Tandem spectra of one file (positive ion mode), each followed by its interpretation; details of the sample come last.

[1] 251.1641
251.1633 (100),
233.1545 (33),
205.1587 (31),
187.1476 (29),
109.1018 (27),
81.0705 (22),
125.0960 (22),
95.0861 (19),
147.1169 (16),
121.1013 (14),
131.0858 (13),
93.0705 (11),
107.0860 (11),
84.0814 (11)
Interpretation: Mass differences fit H2O to 233.1545, CH2O2 to 205.1587, CH2O2 + H2O to 187.1476. Fragments with one fitting formula: 147.1169 C11H15+, 131.0858 C10H11+, 121.1013 C9H13+, 109.1018 C8H13+, 107.0860 C8H11+, 95.0861 C7H11+, 93.0705 C7H9+, 84.0814 C5H10N+, 81.0705 C6H9+. Possible markers: 84.0814 (lysine or pipecolate immonium). No confident formula. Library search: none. Retention 3.5 min.

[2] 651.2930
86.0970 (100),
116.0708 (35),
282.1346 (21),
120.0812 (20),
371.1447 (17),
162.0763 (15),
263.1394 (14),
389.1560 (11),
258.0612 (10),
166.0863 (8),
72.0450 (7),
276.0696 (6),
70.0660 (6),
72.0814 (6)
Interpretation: Fragments with one fitting formula: 120.0812 C8H10N+, 116.0708 C5H10NO2+, 86.0970 C5H12N+, 72.0814 C4H10N+, 72.0450 C3H6NO+, 70.0660 C4H8N+. Possible markers: 120.0812 (phenylalanine immonium), 86.0970 (leucine or isoleucine immonium). No confident formula. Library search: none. Retention 3.5 min.

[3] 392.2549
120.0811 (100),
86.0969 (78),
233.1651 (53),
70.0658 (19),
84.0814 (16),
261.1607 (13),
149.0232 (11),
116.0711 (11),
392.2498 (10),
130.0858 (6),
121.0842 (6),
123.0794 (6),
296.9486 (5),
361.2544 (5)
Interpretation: Tentatively Leu-Phe-Ile, CCC(C)C(NC(=O)C(Cc1ccccc1)NC(=O)C(N)CC(C)C)C(=O)O or a related isomer (C21H33N3O4, [M+H]+). Estimated probability 0.53. Retention 3.5 min.
Peak assignments: 70.0658 C4H8N+; 84.0814 C5H10N+; 86.0969 C5H12N+; 116.0711 C5H10NO2+; 120.0811 C8H10N+; 130.0858 C6H12NO2+; 149.0232 C8H5O3+; 233.1651 C14H21N2O+; 261.1607 C15H21N2O2+
Possible structures for C21H33N3O4 [M+H]+ (probability): Ile-Phe-Ile, CCC(C)C(N)C(=O)NC(Cc1ccccc1)C(=O)NC(C(=O)O)C(C)CC: 0.09; Leu-Phe-Ile, CCC(C)C(NC(=O)C(Cc1ccccc1)NC(=O)C(N)CC(C)C)C(=O)O: 0.07; Leu-Phe-Leu, CC(C)CC(N)C(=O)NC(Cc1ccccc1)C(=O)NC(CC(C)C)C(=O)O: 0.05; Ile-Phe-Leu, CCC(C)C(N)C(=O)NC(Cc1ccccc1)C(=O)NC(CC(C)C)C(=O)O: 0.03; none of these: 0.76

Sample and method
Organism: Rattus norvegicus
MS platform: Q Exactive
Method: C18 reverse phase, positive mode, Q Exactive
Extract: methanol-water methanol-water (1:1)
Time: time point 1
Latitude and longitude as deposited: 42.06 N, 87.67 W
Treatment: prebiotic diet (GOS and polydextrose)
Material: feces
Strain: Sprague Dawley
Study: ONR Primary - Stool and Plasma
MassIVE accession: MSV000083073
